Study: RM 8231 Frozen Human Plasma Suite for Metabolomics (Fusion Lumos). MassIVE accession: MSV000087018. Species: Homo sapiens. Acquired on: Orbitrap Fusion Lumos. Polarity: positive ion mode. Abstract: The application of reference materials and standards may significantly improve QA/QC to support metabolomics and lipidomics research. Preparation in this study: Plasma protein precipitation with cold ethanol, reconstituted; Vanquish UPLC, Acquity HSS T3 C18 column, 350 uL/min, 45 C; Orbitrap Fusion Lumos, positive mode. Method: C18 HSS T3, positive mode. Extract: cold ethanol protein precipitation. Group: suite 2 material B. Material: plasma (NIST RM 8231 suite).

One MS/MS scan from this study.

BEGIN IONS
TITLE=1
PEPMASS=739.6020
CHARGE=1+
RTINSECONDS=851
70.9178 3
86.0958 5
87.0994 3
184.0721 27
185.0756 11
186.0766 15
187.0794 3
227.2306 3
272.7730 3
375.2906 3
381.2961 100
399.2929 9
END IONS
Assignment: Composition C42H84NaO8+; not identified further. This scan alone may not settle the call.
Assigned peaks: m/z 184.0721 C9H12O4+• | m/z 381.2961 C23H41O4+
